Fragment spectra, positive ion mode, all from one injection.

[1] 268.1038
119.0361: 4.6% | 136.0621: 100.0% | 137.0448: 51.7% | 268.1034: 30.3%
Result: [M+H]+ of C10H13N5O4, probably Adenosine, Nc1ncnc2c1ncn2C1OC(CO)C(O)C1O. Class: Purine nucleosides. RT 0.5 min.
Structure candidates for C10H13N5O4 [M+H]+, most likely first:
  0.83 Adenosine, Nc1ncnc2c1ncn2C1OC(CO)C(O)C1O
  0.17 something else
Peak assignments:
  268.1034 C10H14N5O4+ (precursor)
  137.0448 C5H5N4O+
  136.0621 C5H6N5+ protonated adenine
  119.0361 C5H3N4+

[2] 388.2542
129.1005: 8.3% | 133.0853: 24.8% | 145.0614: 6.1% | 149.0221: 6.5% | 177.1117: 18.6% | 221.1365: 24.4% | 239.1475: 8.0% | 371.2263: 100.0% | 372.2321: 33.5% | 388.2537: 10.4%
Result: [M+NH4]+ of C16H34O9, probably Octaethylene glycol, OCCOCCOCCOCCOCCOCCOCCOCCO. Class: Organooxygen compounds. RT 3.5 min.
Structure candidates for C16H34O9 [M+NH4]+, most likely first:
  0.87 Octaethylene glycol, OCCOCCOCCOCCOCCOCCOCCOCCO
  0.13 something else
Peak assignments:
  388.2537 C16H38NO9+ (precursor)
  371.2263 C16H35O9+ (loss of NH3)
  239.1475 C10H23O6+ from *OCCOCCOCCOCCOCCO
  177.1117 C8H17O4+ from *CCOCCOCCOCCO
  149.0221 C8H5O3+
  133.0853 C6H13O3+ from *CCOCCOCCO

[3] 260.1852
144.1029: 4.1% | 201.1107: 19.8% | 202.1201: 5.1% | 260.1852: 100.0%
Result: Ion formula probably C13H26NO4+. RT 3.9 min.
Peak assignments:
  260.1852 C13H26NO4+ (precursor)
  201.1107 C10H17O4+ (loss of C3H9N)
  144.1029 C7H14NO2+

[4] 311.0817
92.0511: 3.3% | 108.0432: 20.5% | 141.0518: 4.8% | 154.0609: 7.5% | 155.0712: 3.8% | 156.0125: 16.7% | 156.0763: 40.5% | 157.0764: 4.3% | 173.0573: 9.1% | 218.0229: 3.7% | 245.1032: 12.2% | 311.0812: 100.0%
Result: [M+H]+ of C12H14N4O4S, probably Sulfadimethoxine, COc1cc(NS(=O)(=O)c2ccc(N)cc2)nc(OC)n1. Class: Benzene and substituted derivatives. RT 4.8 min.
Structure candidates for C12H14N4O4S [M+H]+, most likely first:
  0.78 Sulfadimethoxine, COc1cc(NS(=O)(=O)c2ccc(N)cc2)nc(OC)n1
  0.09 sulphamoprine, COc1cc(OC)nc(NS(=O)(=O)c2ccc(N)cc2)n1
  0.05 Sulfadoxine, COc1ncnc(NS(=O)(=O)c2ccc(N)cc2)c1OC
  0.08 something else
Peak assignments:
  311.0812 C12H15N4O4S+ (precursor)
  245.1032 C12H13N4O2+ (loss of H2O2S)
  218.0229 C6H8N3O4S+ from *S(=O)(=O)Nc1cc(OC)nc(OC)n1
  173.0573 C6H9N2O4+
  157.0764 C10H9N2+
  156.0763 C6H10N3O2+ from *Nc1cc(OC)nc(OC)n1
  156.0125 C6H6NO2S+ from *S(=O)(=O)c1ccc(N)cc1
  155.0712 C8H11O3+
  154.0609 C6H8N3O2+ from *Nc1cc(OC)nc(OC)n1
  92.0511 C6H6N+ from *c1ccc(N)cc1

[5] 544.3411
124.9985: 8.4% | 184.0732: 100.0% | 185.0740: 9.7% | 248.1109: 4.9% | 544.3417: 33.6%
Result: Tentatively the lipid LPC 20:4 (C28H50NO7P, [M+H]+). RT 7.5 min.

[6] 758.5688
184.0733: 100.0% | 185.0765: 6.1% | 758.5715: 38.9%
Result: Tentatively the lipid PC 34:2 (C42H80NO8P, [M+H]+). RT 7.9 min.

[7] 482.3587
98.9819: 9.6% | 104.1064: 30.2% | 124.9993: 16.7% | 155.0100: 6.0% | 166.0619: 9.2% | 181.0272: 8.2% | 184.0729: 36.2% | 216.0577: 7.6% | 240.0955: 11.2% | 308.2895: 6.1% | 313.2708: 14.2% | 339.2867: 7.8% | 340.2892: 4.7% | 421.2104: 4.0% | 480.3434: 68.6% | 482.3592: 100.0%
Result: Probably LPC O-16:0, C24H52NO6P, as [M+H]+. RT 8.0 min.
Peak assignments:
  482.3592 C24H53NO6P+ (precursor)
  339.2867 C21H39O3+
  313.2708 C19H37O3+
  166.0619 C5H13NO3P+
  155.0100 C3H8O5P+
  104.1064 C5H14NO+

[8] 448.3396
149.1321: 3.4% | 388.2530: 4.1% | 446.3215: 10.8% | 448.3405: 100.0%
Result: Ion formula probably C27H46NO4+. This scan alone may not settle the call. RT 8.0 min.

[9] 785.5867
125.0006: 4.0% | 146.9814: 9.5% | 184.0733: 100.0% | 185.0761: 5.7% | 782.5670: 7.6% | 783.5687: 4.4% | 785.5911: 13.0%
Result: Probably PC 36:3, C44H82NO8P, as [M+H]+. What was isolated is the M+1 isotope of that ion. RT 9.5 min.

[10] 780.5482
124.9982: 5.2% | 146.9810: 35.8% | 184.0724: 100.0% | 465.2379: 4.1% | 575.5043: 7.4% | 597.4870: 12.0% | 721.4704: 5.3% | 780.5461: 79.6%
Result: Ion formula probably C42H80NNaO8P+. Class: Glycerophospholipids. RT 9.8 min.
Peak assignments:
  780.5461 C42H80NNaO8P+ (precursor)
  465.2379 C23H39NaO6P+
  146.9810 C2H5NaO4P+

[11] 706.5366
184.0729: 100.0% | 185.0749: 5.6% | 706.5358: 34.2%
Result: C38H77NO8P+; most likely C38H76NO8P as [M+H]+. No structure assigned. Class: Glycerophospholipids. RT 10.2 min.

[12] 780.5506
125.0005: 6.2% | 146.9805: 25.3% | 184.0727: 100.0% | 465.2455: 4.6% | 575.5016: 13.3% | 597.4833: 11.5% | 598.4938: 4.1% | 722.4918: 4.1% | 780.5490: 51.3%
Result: Ion formula probably C42H80NNaO8P+. Class: Glycerophospholipids. RT 10.3 min.
Peak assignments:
  780.5490 C42H80NNaO8P+ (precursor)
  146.9805 C2H5NaO4P+

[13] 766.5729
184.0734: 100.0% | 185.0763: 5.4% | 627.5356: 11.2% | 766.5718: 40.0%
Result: Ion formula probably C44H81NO7P+. Class: Glycerophospholipids. RT 10.3 min.
Peak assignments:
  766.5718 C44H81NO7P+ (precursor)
  627.5356 C41H71O4+

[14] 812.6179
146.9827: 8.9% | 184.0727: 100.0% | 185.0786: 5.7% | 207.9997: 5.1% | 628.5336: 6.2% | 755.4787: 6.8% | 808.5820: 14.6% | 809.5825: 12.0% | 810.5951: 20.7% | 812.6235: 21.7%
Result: C46H87NO8P+; most likely C46H86NO8P as [M+H]+. No structure assigned. Class: Glycerophospholipids. This scan alone may not settle the call. RT 10.4 min.
Peak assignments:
  812.6235 C46H87NO8P+ (precursor)
  628.5336 C40H70NO4+
  207.9997 C5H7NO6P+
  146.9827 C4H4O4P+

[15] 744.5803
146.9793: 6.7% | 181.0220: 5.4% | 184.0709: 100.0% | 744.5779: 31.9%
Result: Ion formula probably C42H81NO7P+. What was isolated is the M+2 isotope of that ion. RT 10.5 min.

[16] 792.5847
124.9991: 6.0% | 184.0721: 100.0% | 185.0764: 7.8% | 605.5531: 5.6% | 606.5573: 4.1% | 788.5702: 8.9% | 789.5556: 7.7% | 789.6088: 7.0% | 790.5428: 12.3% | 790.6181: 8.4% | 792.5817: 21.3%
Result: C46H83NO7P+; most likely C46H82NO7P as [M+H]+. No structure assigned. Class: Glycerophospholipids. This scan alone may not settle the call. RT 10.5 min.
Peak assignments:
  792.5817 C46H83NO7P+ (precursor)
  605.5531 C39H73O4+

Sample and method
Organism or sample type: Homo sapiens
Mass spectrometer: maXis
This injection: clinical group: cystic fibrosis; material: lung tissue; extract: ethyl acetate:methanol:water 2:2:1
Dataset: Cystic Fibrosis Human lung tissue
MassIVE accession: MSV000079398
